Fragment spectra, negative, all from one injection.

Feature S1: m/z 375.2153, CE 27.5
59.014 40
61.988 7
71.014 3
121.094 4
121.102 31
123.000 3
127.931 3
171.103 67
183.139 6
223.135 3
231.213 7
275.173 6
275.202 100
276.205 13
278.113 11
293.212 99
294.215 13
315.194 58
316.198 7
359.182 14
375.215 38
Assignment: Precursor loses C2H4O2 to 315.194. Low-mass fragments fit 171.103 C9H15O3-, 121.102 C9H13-, 59.014 C2H3O2-.

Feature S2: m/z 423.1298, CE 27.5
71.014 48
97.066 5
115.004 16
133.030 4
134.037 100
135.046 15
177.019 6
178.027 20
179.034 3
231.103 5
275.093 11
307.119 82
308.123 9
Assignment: C20H23O10-; most likely C20H24O10 as [M-H]-. No structure assigned.
Peak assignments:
307.119 C16H19O6-
275.093 C15H15O5-
231.103 C14H15O3-
178.027 C9H6O4-•
135.046 C8H7O2-
134.037 C8H6O2-•
133.030 C8H5O2-
115.004 C4H3O4-
97.066 C6H9O-
71.014 C3H3O2-

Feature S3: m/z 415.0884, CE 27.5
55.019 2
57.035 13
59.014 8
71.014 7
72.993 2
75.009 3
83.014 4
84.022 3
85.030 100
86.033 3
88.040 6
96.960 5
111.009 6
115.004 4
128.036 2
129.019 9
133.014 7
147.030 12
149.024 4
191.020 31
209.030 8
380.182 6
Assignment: [M-H]- of C17H20O12; best candidate, uncertain: 2-O-sinapoyl-glucaric acid, COc1cc(C=CC(=O)OC(C(=O)O)C(O)C(O)C(O)C(=O)O)cc(OC)c1O. Likely class: Organooxygen compounds.
Peak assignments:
209.030 C6H9O8-
191.020 C6H7O7-
147.030 C5H7O5-
133.014 C4H5O5-
129.019 C5H5O4-
115.004 C4H3O4-
111.009 C5H3O3-
85.030 C4H5O2-
71.014 C3H3O2-
59.014 C2H3O2-
57.035 C3H5O-
Chance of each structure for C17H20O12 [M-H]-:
2-O-sinapoyl-glucaric acid, COc1cc(C=CC(=O)OC(C(=O)O)C(O)C(O)C(O)C(=O)O)cc(OC)c1O: 0.67
other: 0.33

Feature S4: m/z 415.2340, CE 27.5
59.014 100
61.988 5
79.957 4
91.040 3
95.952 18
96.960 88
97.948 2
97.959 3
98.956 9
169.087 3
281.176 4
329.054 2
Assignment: Best ion formula, uncertain: C21H35O8-. Some main peaks are unassigned, so the spectrum may be mixed.

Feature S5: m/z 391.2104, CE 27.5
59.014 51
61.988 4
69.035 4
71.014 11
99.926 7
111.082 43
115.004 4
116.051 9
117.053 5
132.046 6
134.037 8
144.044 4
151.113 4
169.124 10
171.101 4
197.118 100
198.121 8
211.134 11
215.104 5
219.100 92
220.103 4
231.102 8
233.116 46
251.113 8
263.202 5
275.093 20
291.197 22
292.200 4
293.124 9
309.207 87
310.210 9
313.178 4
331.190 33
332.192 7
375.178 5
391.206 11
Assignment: Precursor loses C2H4O2 to 331.190. Low-mass fragments fit 169.124 C10H17O2-, 132.046 C8H6NO-, 116.051 C8H6N-, 111.082 C7H11O-, 71.014 C3H3O2-, 59.014 C2H3O2-.

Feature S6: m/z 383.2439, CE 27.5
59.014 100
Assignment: C21H35O6-; most likely C21H36O6 as [M-H]-. No structure assigned.
Peak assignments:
59.014 C2H3O2-

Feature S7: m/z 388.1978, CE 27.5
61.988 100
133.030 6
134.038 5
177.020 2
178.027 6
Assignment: Best ion formula, uncertain: C18H30NO8-.
Peak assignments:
133.030 C8H5O2-

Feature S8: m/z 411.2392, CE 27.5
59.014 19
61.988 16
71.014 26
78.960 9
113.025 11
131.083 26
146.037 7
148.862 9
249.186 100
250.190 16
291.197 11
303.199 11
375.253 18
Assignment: Ion formula C22H35O7-; adduct and structure open.

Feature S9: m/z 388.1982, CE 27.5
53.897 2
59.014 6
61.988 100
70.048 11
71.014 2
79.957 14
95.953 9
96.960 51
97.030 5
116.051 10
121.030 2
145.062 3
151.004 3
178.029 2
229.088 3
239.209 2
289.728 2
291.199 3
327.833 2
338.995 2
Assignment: Low-mass fragments fit 116.051 C8H6N-, 59.014 C2H3O2-.

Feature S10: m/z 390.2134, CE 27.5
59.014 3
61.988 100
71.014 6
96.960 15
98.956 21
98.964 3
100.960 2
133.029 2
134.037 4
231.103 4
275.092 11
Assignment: Formula candidates: C18H32NO8- (score 0.68, explains 45%). Low-mass fragments fit 71.014 C3H3O2-.

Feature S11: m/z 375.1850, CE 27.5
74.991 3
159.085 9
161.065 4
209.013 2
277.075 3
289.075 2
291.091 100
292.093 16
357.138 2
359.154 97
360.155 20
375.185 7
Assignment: Formula candidates: C18H31O6S- (score 0.18, explains 69%).

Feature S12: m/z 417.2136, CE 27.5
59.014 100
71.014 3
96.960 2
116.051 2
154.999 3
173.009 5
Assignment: Best ion formula, uncertain: C20H33O9-.
Peak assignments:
173.009 C6H5O6-
59.014 C2H3O2-

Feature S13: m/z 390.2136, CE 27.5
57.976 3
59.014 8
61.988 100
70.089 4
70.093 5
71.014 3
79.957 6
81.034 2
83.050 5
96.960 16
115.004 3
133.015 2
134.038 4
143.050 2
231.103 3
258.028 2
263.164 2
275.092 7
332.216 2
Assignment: Formula candidates: C18H32NO8- (score 0.76, explains 50%). Assuming C18H32NO8-: peaks explained: 83.050 C5H7O-, 59.014 C2H3O2-.

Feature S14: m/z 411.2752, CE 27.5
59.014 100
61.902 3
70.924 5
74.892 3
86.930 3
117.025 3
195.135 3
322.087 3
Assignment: C23H39O6-; most likely C23H40O6 as [M-H]-. No structure assigned.
Peak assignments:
59.014 C2H3O2-

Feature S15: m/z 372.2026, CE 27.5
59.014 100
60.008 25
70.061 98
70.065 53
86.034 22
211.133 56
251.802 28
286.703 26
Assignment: Best ion formula, uncertain: C18H30NO7-.

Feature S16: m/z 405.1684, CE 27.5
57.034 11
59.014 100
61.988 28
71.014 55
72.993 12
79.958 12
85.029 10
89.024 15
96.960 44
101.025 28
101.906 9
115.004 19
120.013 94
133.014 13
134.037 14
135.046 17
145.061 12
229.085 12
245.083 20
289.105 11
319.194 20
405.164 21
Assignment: Low-mass fragments fit 115.004 C4H3O4-, 101.025 C4H5O3-, 89.024 C3H5O3-, 85.029 C4H5O2-, 72.993 C2HO3-, 71.014 C3H3O2-, 59.014 C2H3O2-.

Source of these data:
Organism listed for the study: Raphanus sativus
Mass spectrometer: Q Exactive
Data set: Reference metabolome of Raphanus sativus, several tissues, redundant spectra removed
